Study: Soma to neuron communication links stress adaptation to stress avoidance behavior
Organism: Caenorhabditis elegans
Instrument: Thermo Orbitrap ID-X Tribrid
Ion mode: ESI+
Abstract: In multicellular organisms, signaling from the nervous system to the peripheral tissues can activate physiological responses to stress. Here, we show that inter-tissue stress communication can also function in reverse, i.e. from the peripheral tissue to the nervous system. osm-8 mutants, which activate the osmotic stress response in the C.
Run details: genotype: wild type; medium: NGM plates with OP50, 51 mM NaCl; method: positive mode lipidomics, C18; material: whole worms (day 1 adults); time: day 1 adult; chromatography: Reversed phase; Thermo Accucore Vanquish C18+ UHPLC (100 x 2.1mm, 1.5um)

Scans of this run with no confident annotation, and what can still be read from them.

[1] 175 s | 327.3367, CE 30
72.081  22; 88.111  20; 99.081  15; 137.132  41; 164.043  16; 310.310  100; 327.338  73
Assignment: C20H43N2O+; most likely C20H42N2O as [M+H]+. No structure assigned. The spectrum may be mixed.
Annotated peaks: m/z 72.081 C4H10N+ | m/z 88.111 C5H14N+ | m/z 99.081 C6H11O+ | m/z 137.132 C10H17+ | m/z 310.310 C20H40NO+ | m/z 327.338 C20H43N2O+ precursor
Possible structures for C20H42N2O [M+H]+ (probability): palmitoylputrescine, CCCCCCCCCCCCCCCC(=O)NCCCCN (16%) | N-(2-aminoethyl)octadecanamide, CCCCCCCCCCCCCCCCCC(=O)NCCN (11%) | not listed (73%)

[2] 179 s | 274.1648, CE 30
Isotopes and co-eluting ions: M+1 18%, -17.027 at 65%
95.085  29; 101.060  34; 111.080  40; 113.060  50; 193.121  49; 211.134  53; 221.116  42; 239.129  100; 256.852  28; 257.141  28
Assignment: C13H24NO5+; most likely C13H20O5 as [M+NH4]+. No structure assigned.
Annotated peaks: m/z 95.085 C7H11+ | m/z 101.060 C5H9O2+ | m/z 111.080 C7H11O+ | m/z 113.060 C6H9O2+ | m/z 193.121 C12H17O2+ | m/z 221.116 C13H17O3+
Possible structures for C13H20O5 [M+NH4]+ (probability): CC1CC(C)(C2OC(=O)C(C)C(O)C2C)OC1=O (19%) | CC(=O)C1(C)CC2(O)CC(C)(C(C)=O)OC2(C)O1 (8%) | not listed (73%)

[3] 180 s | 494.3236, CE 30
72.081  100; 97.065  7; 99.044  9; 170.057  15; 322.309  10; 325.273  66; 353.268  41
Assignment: Candidate ion formulas, none certain: C24H49NO7P+ 0.85. If right, neutral C24H48NO7P, [M+H]+. Assuming C24H49NO7P+: peaks explained: 353.268 C21H37O4+, 325.273 C20H37O3+, 322.309 C21H40NO+, 170.057 C4H13NO4P+, 99.044 C5H7O2+, 97.065 C6H9O+, 72.081 C4H10N+. The spectrum may be mixed.

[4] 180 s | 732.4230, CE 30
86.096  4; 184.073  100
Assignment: Candidate ion formulas, none certain: C40H63NO9P+ 0.48. The spectrum may be mixed.

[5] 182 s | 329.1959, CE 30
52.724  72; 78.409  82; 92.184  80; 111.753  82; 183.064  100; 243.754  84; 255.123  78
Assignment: Ion formula probably C17H29O6+. This ion alone may not settle the call. Some main peaks are unassigned, so the spectrum may be mixed. The spectrum may be mixed.

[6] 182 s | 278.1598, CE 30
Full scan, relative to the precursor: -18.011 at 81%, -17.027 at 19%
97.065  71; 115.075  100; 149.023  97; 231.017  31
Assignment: Ion formula probably C12H24NO6+. The call may need more than this one scan.
Annotated peaks: m/z 97.065 C6H9O+ | m/z 115.075 C6H11O2+ | m/z 149.023 C8H5O3+

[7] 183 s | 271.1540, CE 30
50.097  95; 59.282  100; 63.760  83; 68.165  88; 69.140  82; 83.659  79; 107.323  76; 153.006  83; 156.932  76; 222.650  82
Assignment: Ion formula probably C14H23O5+. This ion alone may not settle the call. Some main peaks are unassigned, so the spectrum may be mixed. The spectrum may be mixed.

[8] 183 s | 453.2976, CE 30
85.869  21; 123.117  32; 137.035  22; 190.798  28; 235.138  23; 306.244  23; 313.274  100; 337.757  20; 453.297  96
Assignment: Ion formula probably C22H46O7P+. The spectrum may be mixed.

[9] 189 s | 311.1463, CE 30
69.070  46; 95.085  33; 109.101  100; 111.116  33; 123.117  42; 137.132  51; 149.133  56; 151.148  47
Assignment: Ion formula probably C14H24NaO6+. This ion alone may not settle the call. The spectrum may be mixed.
Annotated peaks: m/z 69.070 C5H9+ | m/z 95.085 C7H11+ | m/z 109.101 C8H13+ | m/z 111.116 C8H15+ | m/z 123.117 C9H15+ | m/z 137.132 C10H17+ | m/z 151.148 C11H19+

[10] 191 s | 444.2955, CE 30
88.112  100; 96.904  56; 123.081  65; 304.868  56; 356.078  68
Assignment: Ion formula probably C23H42NO7+. The spectrum may be mixed.

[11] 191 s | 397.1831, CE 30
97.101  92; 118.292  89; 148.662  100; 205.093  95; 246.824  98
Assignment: Ion formula probably C18H30NaO8+. This ion alone may not settle the call. Some main peaks are unassigned, so the spectrum may be mixed. The spectrum may be mixed.

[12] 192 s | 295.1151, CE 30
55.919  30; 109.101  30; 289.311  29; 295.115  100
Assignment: Ion formula probably C13H20NaO6+. This ion alone may not settle the call. The spectrum may be mixed.

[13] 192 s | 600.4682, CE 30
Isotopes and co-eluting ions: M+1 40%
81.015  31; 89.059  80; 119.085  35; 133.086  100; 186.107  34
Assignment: [M+NH4]+ of C30H62O10; a weak lead is Polidocanol, CCCCCCCCCCCCOCCOCCOCCOCCOCCOCCOCCOCCOCCO or something close to it. Class: Organooxygen compounds.
Annotated peaks: m/z 89.059 C4H9O2+ | m/z 119.085 C9H11+ | m/z 133.086 C6H13O3+
Possible structures for C30H62O10 [M+NH4]+ (probability): Polidocanol, CCCCCCCCCCCCOCCOCCOCCOCCOCCOCCOCCOCCOCCO (32%) | CCCCCCCOCCOCCOCCOCCOCCOCCOCCOCCOCCOCCCCC (10%) | CCCCCCOCCOCCOCCOCCOCCOCCOCCOCCOCCOCCCCCC (9%) | not listed (49%)

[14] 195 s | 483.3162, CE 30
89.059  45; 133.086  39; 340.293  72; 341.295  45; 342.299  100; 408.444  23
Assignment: Small ions: 133.086 C6H13O3+, 89.059 C4H9O2+. Possible markers: 133.086 (polyethylene glycol unit), 89.059 (polyethylene glycol unit). The spectrum may be mixed.

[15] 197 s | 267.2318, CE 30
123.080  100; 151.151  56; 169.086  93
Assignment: Ion formula probably C17H31O2+. The spectrum may be mixed.

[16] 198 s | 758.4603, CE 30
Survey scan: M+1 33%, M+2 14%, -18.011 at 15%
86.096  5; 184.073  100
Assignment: Candidate ion formulas, none certain: C44H65NNaO8+ 0.23.

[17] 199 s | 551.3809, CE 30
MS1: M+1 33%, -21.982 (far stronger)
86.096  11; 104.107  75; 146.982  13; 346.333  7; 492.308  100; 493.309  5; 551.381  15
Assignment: Losses from the precursor: C3H9N to 492.308. Small ions: 104.107 C5H14NO+, 86.096 C5H12N+. Possible markers: 104.107 (choline).

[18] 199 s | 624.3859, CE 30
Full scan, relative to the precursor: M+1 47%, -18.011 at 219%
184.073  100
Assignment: Likely the lipid PC 22:1;O2 (C30H59NO10P, [M]+).
Annotated peaks: m/z 184.073 C5H15NO4P+

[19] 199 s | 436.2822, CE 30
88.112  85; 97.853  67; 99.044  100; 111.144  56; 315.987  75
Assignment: Ion formula probably C21H43NO6P+. This ion alone may not settle the call. Some main peaks are unassigned, so the spectrum may be mixed. The spectrum may be mixed.

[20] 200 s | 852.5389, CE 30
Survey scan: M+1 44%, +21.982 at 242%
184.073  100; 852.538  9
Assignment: Ion formula probably C46H79NO11P+. Class: Glycerophospholipids.
Annotated peaks: m/z 184.073 C5H15NO4P+ | m/z 852.538 C46H79NO11P+ precursor

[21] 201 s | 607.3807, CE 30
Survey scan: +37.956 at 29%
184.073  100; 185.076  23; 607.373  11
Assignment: Ion formula probably C30H57NO9P+. Class: Glycerophospholipids. What was isolated is the M+1 isotope of that ion.

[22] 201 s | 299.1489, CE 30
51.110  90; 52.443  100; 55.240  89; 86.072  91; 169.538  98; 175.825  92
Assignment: Ion formula probably C15H23O6+. This ion alone may not settle the call. Some main peaks are unassigned, so the spectrum may be mixed. The spectrum may be mixed.
